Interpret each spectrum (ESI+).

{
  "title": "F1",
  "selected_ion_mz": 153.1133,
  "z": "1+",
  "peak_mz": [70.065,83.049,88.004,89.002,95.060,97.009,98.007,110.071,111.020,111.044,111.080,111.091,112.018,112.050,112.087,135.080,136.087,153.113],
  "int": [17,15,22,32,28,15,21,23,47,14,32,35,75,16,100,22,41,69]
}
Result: Ion formula C7H13N4+; adduct and structure open. RT = 713 s

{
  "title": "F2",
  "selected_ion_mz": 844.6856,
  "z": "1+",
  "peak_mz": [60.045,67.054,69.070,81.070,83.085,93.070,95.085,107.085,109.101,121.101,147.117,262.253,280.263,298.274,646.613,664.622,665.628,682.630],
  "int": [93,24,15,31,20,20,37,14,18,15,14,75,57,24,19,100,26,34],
  "ann": ["C2H6NO+","C5H7+","C5H9+","C6H9+","C6H11+","C7H9+","C7H11+","C8H11+","C8H13+","C9H13+","C11H15+","C18H32N+","C18H34NO+","C18H36NO2+","C42H80NO3+","C42H82NO4+","",""]
}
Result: A weak lead: HexCer 42:1;O4, C48H93NO10, [M+H]+. Estimated probability 0.63. RT = 713 s

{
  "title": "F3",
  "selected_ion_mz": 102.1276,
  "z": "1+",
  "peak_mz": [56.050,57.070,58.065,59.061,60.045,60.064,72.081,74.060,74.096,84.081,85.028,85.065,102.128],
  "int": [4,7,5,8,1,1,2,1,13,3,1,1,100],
  "ann": ["","C4H9+","C3H8N+","","","","C4H10N+","","C4H12N+","","","","precursor"]
}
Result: [M+H]+ of C6H15N; best candidate, uncertain: Triethylamine, CCN(CC)CC. Likely class: Organonitrogen compounds. Estimated probability 0.61. RT = 714 s.
Structure candidates for C6H15N [M+H]+, most likely first: Triethylamine, CCN(CC)CC 0.61; N,N-dimethylbutylamine, CCCCN(C)C 0.04; hexylamine, CCCCCCN 0.03; something else 0.32

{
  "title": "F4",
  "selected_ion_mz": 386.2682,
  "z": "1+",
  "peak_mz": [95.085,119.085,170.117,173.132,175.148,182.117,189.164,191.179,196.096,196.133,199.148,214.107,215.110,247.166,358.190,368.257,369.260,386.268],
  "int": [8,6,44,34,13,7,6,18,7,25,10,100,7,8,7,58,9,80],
  "ann": ["C7H11+","C9H11+","C9H16NO2+","C13H17+","C13H19+","C10H16NO2+","C14H21+","C14H23+","C10H14NO3+","C11H18NO2+","C15H19+","","","","","C24H34NO2+","","precursor"]
}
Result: Likely formula C24H35NO3 ([M+H]+, ion C24H36NO3+). Estimated probability 0.92. RT = 716 s

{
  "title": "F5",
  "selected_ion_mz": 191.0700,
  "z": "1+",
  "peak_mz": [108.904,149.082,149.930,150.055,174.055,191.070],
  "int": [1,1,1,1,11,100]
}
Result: Ion formula C11H11O3+; adduct and structure open. May be an in-source fragment. RT = 720 s

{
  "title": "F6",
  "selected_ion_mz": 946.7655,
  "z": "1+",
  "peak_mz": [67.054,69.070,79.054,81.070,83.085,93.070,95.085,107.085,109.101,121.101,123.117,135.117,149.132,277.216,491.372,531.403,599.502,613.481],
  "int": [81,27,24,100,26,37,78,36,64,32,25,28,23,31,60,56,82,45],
  "ann": ["C5H7+","C5H9+","C6H7+","C6H9+","C6H11+","C7H9+","C7H11+","C8H11+","C8H13+","C9H13+","C9H15+","C10H15+","C11H17+","C18H29O2+","C30H51O5+","C33H55O5+","C39H67O4+","C39H65O5+"]
}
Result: Ion formula probably C57H104NO9+. RT = 723 s

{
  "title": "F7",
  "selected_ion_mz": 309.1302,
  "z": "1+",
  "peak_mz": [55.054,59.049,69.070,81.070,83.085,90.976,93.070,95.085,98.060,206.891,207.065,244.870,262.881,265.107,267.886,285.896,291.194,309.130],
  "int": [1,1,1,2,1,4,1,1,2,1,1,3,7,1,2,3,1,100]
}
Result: Ion formula probably C14H22NaO6+. A better scan would help confirm this. RT = 727 s

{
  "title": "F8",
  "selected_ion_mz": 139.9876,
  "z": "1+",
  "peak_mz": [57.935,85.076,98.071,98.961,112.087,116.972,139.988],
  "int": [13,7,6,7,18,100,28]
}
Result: Reads as inorganic or metal-containing ion. A better scan would help confirm this. Estimated probability 0.78. RT = 728 s

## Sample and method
Sample origin: Alternaria
MS platform: Q Exactive
Study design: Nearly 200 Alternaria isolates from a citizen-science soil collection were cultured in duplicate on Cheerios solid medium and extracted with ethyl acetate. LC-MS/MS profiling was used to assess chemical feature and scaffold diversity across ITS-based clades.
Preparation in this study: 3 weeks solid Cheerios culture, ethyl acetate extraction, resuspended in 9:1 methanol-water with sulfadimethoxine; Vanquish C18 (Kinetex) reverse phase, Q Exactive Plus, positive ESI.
Material: fungal culture extract
Extract: ethyl acetate
Method: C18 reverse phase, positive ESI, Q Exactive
Time: 3 weeks
Study: Chemical and Genetic Fungal Diversity
Accession: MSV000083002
